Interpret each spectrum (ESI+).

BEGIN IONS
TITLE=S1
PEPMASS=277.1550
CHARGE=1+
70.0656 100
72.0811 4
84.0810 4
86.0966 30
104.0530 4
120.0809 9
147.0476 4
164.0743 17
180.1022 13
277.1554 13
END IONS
[M+H]+ of C15H20N2O3; probably COC(=O)C(Cc1ccccc1)NC(=O)C1CCCN1 or a near isomer. Retention 158 s.
Peaks:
- 70.0656 C4H8N+
- 72.0811 C4H10N+
- 86.0966 C5H12N+ (loss of C10H9NO3)
- 120.0809 C8H10N+ (loss of C7H11NO3)
- 180.1022 C10H14NO2+ (loss of C5H7NO)
- 277.1554 precursor
Ranked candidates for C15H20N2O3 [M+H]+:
- COC(=O)C(Cc1ccccc1)NC(=O)C1CCCN1: 0.74
- other: 0.26

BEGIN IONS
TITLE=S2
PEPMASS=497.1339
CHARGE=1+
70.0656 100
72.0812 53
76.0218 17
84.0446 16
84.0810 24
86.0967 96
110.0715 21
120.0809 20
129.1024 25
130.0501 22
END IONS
Ion C20H25N4O9S+, likely [M+H]+ of C20H24N4O9S; structure open. Retention 158 s.
Peaks:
- 70.0656 C4H8N+
- 72.0812 C4H10N+
- 76.0218 C2H6NS+
- 84.0446 C4H6NO+
- 84.0810 C5H10N+
- 86.0967 C5H12N+
- 110.0715 C5H8N3+
- 120.0809 C8H10N+
- 129.1024 C6H13N2O+
- 130.0501 C5H8NO3+
Ranked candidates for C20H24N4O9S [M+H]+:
- CC(=O)NC(CCC(=O)NC(CSC(=O)c1ccccc1NC=O)C(=O)NCC(=O)O)C(=O)O (in silico): 0.17
- other: 0.83

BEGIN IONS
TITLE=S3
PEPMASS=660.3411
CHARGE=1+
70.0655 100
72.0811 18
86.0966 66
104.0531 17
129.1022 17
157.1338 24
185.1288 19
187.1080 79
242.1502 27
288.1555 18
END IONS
Fragments with one fitting formula: 157.1338 C8H17N2O+, 129.1022 C6H13N2O+, 86.0966 C5H12N+, 72.0811 C4H10N+, 70.0655 C4H8N+. Retention 159 s.

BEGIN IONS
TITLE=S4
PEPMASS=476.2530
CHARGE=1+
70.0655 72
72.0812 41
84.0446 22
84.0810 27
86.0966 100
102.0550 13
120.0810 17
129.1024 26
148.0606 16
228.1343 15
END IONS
Ion formula probably C20H38N5O6S+. Retention 159 s.
Peaks:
- 70.0655 C4H8N+
- 72.0812 C4H10N+
- 84.0446 C4H6NO+
- 84.0810 C5H10N+
- 86.0966 C5H12N+
- 102.0550 C4H8NO2+
- 120.0810 C8H10N+
- 129.1024 C6H13N2O+
- 148.0606 C5H10NO4+
- 228.1343 C10H18N3O3+

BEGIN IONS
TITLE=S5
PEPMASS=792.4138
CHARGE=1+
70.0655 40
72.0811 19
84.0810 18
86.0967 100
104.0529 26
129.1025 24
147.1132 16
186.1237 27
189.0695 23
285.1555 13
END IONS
Ion formula probably C33H62N9O9S2+. Retention 163 s.
Peaks:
- 70.0655 C4H8N+
- 72.0811 C4H10N+
- 84.0810 C5H10N+
- 86.0967 C5H12N+
- 104.0529 C4H10NS+
- 129.1025 C6H13N2O+
- 147.1132 C6H15N2O2+
- 186.1237 C8H16N3O2+

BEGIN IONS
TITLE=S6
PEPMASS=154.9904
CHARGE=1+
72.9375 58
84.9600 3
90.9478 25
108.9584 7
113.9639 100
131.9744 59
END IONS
Reads as inorganic or metal-containing ion. Retention 165 s.

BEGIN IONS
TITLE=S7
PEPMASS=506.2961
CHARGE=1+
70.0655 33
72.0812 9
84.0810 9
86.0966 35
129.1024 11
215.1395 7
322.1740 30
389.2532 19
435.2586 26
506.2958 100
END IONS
Ion formula probably C23H41N5NaO6+. Retention 169 s.
Peaks:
- 70.0655 C4H8N+
- 72.0812 C4H10N+
- 84.0810 C5H10N+
- 86.0966 C5H12N+
- 129.1024 C6H13N2O+
- 215.1395 C10H19N2O3+
- 322.1740 C14H25N3NaO4+ (loss of C9H16N2O2)
- 389.2532 C19H34N4NaO3+ (loss of C4H7NO3)
- 435.2586 C20H36N4NaO5+ (loss of C3H5NO)
- 506.2958 precursor
Ranked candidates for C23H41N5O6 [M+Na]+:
- CC(C)CC(N)C(=O)N1CCCC1C(=O)NC(C)C(=O)NC(CC(C)C)C(=O)NC(C)C(=O)O (in silico): 0.04
- CCC(C)C(N)C(=O)N1CCCC1C(=O)NC(C)C(=O)NC(C(=O)NC(C)C(=O)O)C(C)CC (in silico): 0.03
- CCC(C)C(NC(=O)C(C)NC(=O)C1CCCN1C(=O)C(N)CC(C)C)C(=O)NC(C)C(=O)O (in silico): 0.03
- other: 0.90

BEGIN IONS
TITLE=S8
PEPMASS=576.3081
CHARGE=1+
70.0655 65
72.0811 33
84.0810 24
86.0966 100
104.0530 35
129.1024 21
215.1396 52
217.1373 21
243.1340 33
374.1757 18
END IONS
Ion formula probably C25H46N5O8S+. Retention 177 s.
Peaks:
- 70.0655 C4H8N+
- 72.0811 C4H10N+
- 84.0810 C5H10N+
- 86.0966 C5H12N+
- 104.0530 C4H10NS+
- 129.1024 C6H13N2O+
- 215.1396 C10H19N2O3+
- 217.1373 C10H21N2OS+
- 243.1340 C11H19N2O4+
- 374.1757 C16H28N3O5S+

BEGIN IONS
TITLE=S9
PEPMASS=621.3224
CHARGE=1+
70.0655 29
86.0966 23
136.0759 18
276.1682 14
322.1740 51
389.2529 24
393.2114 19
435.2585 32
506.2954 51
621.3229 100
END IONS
Ion C27H46N6NaO9+, likely [M+Na]+ of C27H46N6O9; structure open. Retention 177 s.
Peaks:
- 70.0655 C4H8N+
- 86.0966 C5H12N+
- 136.0759 C8H10NO+
- 276.1682 C13H23N3NaO2+
- 322.1740 C14H25N3NaO4+
- 506.2954 C23H41N5NaO6+ (loss of C4H5NO3)
- 621.3229 precursor

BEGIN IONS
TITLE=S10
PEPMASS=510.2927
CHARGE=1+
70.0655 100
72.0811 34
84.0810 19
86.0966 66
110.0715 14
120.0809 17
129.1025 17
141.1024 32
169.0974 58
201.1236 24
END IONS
Formula candidates: C24H40N5O7+, score 0.23. Fragments with one fitting formula: 169.0974 C8H13N2O2+, 141.1024 C7H13N2O+, 129.1025 C6H13N2O+, 120.0809 C8H10N+, 110.0715 C5H8N3+, 86.0966 C5H12N+, 84.0810 C5H10N+, 72.0811 C4H10N+, 70.0655 C4H8N+. Retention 179 s.

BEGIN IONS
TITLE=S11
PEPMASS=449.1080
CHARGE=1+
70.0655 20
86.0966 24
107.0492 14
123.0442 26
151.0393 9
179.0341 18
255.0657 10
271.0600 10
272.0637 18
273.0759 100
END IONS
Mass differences fit C6H8O6 to 273.0759. Fragments with one fitting formula: 123.0442 C7H7O2+, 107.0492 C7H7O+, 86.0966 C5H12N+, 70.0655 C4H8N+. Retention 181 s.

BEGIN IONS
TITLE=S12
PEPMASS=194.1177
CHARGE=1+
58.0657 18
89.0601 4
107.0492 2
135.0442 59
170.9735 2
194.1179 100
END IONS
[M]+ of C11H16NO2; best candidate, uncertain: (4-carboxyphenyl)methyl-trimethylazanium, C[N+](C)(C)Cc1ccc(C(=O)O)cc1. Retention 184 s.
Peaks:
- 58.0657 C3H8N+ (loss of C8H8O2)
- 135.0442 C8H7O2+ (loss of C3H9N)
- 194.1179 precursor
Ranked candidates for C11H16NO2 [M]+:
- (4-carboxyphenyl)methyl-trimethylazanium, C[N+](C)(C)Cc1ccc(C(=O)O)cc1: 0.58
- (3-carboxyphenyl)methyl-trimethylazanium, C[N+](C)(C)Cc1cccc(C(=O)O)c1: 0.06
- other: 0.36

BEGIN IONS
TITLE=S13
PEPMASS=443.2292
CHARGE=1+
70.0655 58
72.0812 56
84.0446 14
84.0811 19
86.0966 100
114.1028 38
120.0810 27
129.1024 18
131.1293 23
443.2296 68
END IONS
Ion C23H31N4O5+, likely [M+H]+ of C23H30N4O5; structure open. This scan alone may not settle the call. Retention 185 s.
Peaks:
- 70.0655 C4H8N+
- 72.0812 C4H10N+
- 84.0446 C4H6NO+
- 84.0811 C5H10N+
- 86.0966 C5H12N+
- 114.1028 C5H12N3+
- 120.0810 C8H10N+
- 129.1024 C6H13N2O+
- 131.1293 C5H15N4+
- 443.2296 precursor

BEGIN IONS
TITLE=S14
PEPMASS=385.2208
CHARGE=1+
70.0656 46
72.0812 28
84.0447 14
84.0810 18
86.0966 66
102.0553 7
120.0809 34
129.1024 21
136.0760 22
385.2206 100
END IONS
Formula candidates: C16H29N6O5+, score 0.34. Fragments with one fitting formula: 136.0760 C8H10NO+, 129.1024 C6H13N2O+, 120.0809 C8H10N+, 102.0553 C4H8NO2+, 86.0966 C5H12N+, 84.0810 C5H10N+, 84.0447 C4H6NO+, 72.0812 C4H10N+, 70.0656 C4H8N+. Retention 186 s.

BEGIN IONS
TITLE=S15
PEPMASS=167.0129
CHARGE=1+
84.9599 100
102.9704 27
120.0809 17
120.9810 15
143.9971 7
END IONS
Likely calcium adduct ion: CaC5H7N2O2+. Retention 189 s.

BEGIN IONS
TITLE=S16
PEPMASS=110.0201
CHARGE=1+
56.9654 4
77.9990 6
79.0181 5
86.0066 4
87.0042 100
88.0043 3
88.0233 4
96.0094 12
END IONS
Likely magnesium adduct ion: MgC2H4N3O+. This scan alone may not settle the call. Retention 190 s.

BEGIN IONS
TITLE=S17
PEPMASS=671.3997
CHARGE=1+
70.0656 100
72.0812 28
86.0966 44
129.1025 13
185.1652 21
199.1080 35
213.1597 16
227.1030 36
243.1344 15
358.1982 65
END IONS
Ion C31H55N6O10+, likely [M+H]+ of C31H54N6O10; structure open. Retention 190 s.
Peaks:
- 70.0656 C4H8N+
- 72.0812 C4H10N+
- 86.0966 C5H12N+
- 129.1025 C6H13N2O+
- 185.1652 C10H21N2O+
- 199.1080 C9H15N2O3+
- 213.1597 C11H21N2O2+
- 227.1030 C10H15N2O4+
- 243.1344 C11H19N2O4+
- 358.1982 C16H28N3O6+

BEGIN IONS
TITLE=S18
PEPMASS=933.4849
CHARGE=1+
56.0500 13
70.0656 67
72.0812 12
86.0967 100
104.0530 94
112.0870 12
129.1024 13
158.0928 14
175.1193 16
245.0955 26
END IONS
Fragments with one fitting formula: 158.0928 C6H12N3O2+, 129.1024 C6H13N2O+, 112.0870 C5H10N3+, 86.0967 C5H12N+, 72.0812 C4H10N+, 70.0656 C4H8N+, 56.0500 C3H6N+. Retention 192 s.

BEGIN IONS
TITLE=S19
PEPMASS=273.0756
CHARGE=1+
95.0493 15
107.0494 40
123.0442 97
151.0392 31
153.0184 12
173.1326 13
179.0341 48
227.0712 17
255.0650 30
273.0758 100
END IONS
[M+H]+ of C15H12O5; best candidate, uncertain: BIDD:ER0071, O=C1c2c(O)cc(O)cc2OCC1c1ccc(O)cc1. Retention 192 s.
Peaks:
- 95.0493 C6H7O+ (loss of C9H6O4)
- 107.0494 C7H7O+ (loss of C8H6O4)
- 123.0442 C7H7O2+ (loss of C8H6O3)
- 151.0392 C8H7O3+ (loss of C7H6O2)
- 153.0184 C7H5O4+ (loss of C8H8O)
- 179.0341 C9H7O4+ (loss of C6H6O)
- 227.0712 C14H11O3+ (loss of CH2O2)
- 255.0650 C15H11O4+ (loss of H2O)
- 273.0758 precursor
Ranked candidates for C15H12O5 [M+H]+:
- BIDD:ER0071, O=C1c2c(O)cc(O)cc2OCC1c1ccc(O)cc1: 0.51
- 6-Hydroxydihydrodaidzein, O=C1c2cc(O)c(O)cc2OCC1c1ccc(O)cc1: 0.18
- 8-Hydroxydihydrodaidzein, O=C1c2ccc(O)c(O)c2OCC1c1ccc(O)cc1: 0.05
- 7,8-dihydroxy-3-(4-hydroxyphenyl)-3,4-dihydrochromen-2-one, O=C1Oc2c(ccc(O)c2O)CC1c1ccc(O)cc1: 0.04
- other: 0.22

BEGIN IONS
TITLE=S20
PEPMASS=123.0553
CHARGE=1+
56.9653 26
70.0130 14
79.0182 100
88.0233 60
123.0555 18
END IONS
Ion C6H7N2O+, likely [M+H]+ of C6H6N2O; structure open. Retention 192 s.

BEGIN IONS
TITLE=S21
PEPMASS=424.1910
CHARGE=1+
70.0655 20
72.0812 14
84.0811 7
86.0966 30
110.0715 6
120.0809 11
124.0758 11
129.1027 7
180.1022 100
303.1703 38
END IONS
Formula candidates: C20H30N3O5S+, score 0.11. Fragments with one fitting formula: 129.1027 C6H13N2O+, 124.0758 C7H10NO+, 120.0809 C8H10N+, 110.0715 C5H8N3+, 86.0966 C5H12N+, 84.0811 C5H10N+, 72.0812 C4H10N+, 70.0655 C4H8N+. Retention 194 s.

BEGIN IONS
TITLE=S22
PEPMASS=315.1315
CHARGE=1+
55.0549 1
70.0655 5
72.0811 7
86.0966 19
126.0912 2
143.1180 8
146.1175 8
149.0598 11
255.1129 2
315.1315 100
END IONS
Formula candidates: C10H24N2O7P+, score 0.19; C15H20N2NaO4+, score 0.08. Fragments with one fitting formula: 146.1175 C7H16NO2+, 143.1180 C7H15N2O+, 86.0966 C5H12N+, 72.0811 C4H10N+, 70.0655 C4H8N+, 55.0549 C4H7+. Retention 196 s.

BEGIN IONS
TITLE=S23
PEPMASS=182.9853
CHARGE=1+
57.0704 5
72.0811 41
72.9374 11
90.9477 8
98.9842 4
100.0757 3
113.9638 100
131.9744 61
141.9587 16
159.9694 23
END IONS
Likely iron adduct ion: FeC5H7N2O2+. Retention 197 s.

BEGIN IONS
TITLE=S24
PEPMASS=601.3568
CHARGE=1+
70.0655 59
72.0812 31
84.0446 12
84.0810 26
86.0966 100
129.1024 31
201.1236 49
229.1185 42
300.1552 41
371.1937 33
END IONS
Ion C27H49N6O9+, likely [M+H]+ of C27H48N6O9; structure open. Likely class: Carboxylic acids and derivatives. This scan alone may not settle the call. Retention 197 s.
Peaks:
- 70.0655 C4H8N+
- 72.0812 C4H10N+
- 84.0446 C4H6NO+
- 84.0810 C5H10N+
- 86.0966 C5H12N+
- 129.1024 C6H13N2O+
- 201.1236 C9H17N2O3+
- 229.1185 C10H17N2O4+
- 300.1552 C13H22N3O5+
- 371.1937 C16H27N4O6+

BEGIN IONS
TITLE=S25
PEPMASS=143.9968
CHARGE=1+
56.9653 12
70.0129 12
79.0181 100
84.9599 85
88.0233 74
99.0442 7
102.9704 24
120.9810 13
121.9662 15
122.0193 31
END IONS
Fragments with one fitting formula: 79.0181 C5H3O+. Retention 201 s.

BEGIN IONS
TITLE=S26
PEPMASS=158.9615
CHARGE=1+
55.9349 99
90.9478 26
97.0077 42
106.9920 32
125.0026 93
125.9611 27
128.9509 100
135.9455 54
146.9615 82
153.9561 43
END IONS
Reads as inorganic or metal-containing ion. Retention 202 s.

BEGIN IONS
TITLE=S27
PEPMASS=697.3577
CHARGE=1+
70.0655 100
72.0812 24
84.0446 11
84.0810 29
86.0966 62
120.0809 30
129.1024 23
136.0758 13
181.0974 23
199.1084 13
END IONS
Ion C35H49N6O9+, likely [M+H]+ of C35H48N6O9; structure open. This scan alone may not settle the call. Retention 202 s.
Peaks:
- 70.0655 C4H8N+
- 72.0812 C4H10N+
- 84.0446 C4H6NO+
- 84.0810 C5H10N+
- 86.0966 C5H12N+
- 120.0809 C8H10N+
- 129.1024 C6H13N2O+
- 136.0758 C8H10NO+
- 181.0974 C9H13N2O2+
- 199.1084 C9H15N2O3+
Ranked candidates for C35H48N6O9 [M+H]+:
- CCC(C)C(NC(=O)C(NC(=O)C1CCCN1C(=O)C(Cc1ccccc1)NC(=O)CN)C(C)O)C(=O)NC(Cc1ccc(O)cc1)C(=O)O (in silico): 0.15
- other: 0.85

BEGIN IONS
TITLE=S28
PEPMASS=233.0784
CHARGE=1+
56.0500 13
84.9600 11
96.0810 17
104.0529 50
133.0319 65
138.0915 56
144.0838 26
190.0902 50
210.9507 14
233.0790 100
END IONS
Reads as inorganic or metal-containing ion. This scan alone may not settle the call. Retention 204 s.

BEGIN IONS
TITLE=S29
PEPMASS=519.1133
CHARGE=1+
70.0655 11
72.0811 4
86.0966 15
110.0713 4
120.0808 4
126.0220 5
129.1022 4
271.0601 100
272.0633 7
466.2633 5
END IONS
Fragments with one fitting formula: 86.0966 C5H12N+, 70.0655 C4H8N+. Retention 205 s.

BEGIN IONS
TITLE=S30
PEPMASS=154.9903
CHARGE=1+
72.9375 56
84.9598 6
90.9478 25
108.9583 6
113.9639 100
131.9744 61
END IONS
Reads as inorganic or metal-containing ion. Retention 206 s.

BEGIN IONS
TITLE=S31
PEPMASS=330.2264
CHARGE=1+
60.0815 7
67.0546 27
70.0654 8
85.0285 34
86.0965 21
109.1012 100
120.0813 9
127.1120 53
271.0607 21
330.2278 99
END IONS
Ion C17H32NO5+, likely [M+H]+ of C17H31NO5; structure open. Retention 210 s.
Peaks:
- 60.0815 C3H10N+
- 67.0546 C5H7+
- 70.0654 C4H8N+
- 85.0285 C4H5O2+
- 86.0965 C5H12N+
- 109.1012 C8H13+
- 120.0813 C8H10N+
- 127.1120 C8H15O+
- 330.2278 precursor

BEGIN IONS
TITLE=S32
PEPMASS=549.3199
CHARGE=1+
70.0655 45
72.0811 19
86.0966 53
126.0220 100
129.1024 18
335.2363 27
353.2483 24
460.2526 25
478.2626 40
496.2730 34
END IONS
Ion C26H49N2O8S+, likely [M+NH4]+ of C26H45NO8S; structure open. This scan alone may not settle the call. Retention 211 s.
Peaks:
- 70.0655 C4H8N+
- 72.0811 C4H10N+
- 86.0966 C5H12N+
- 126.0220 C2H8NO3S+
- 129.1024 C6H13N2O+
- 460.2526 C26H38NO4S+ (loss of H11NO4)
- 478.2626 C26H40NO5S+ (loss of H9NO3)
- 496.2730 C26H42NO6S+ (loss of 2 H2O + NH3)
Ranked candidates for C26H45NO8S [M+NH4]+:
- CC(CC(O)C(=O)NCCS(=O)(=O)O)C1CC(O)C2C3C(O)CC4CC(O)CCC4(C)C3CCC12C: 0.11
- CC(CC(O)C(=O)NCCS(=O)(=O)O)C1CCC2C3C(O)C(O)C4CC(O)CCC4(C)C3CCC12C (in silico): 0.06
- other: 0.83

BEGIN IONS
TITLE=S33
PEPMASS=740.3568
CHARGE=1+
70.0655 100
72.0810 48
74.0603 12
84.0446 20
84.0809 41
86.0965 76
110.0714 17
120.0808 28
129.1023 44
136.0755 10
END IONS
Ion formula probably C34H51N7NaO10+. This ion alone may not settle the call. Retention 212 s.
Peaks:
- 70.0655 C4H8N+
- 72.0810 C4H10N+
- 74.0603 C3H8NO+
- 84.0446 C4H6NO+
- 84.0809 C5H10N+
- 86.0965 C5H12N+
- 110.0714 C5H8N3+
- 120.0808 C8H10N+
- 129.1023 C6H13N2O+
- 136.0755 C8H10NO+

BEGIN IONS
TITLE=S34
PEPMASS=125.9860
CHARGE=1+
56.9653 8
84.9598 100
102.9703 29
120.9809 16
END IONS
Likely calcium adduct ion: CaC3H4NO2+. Retention 212 s.
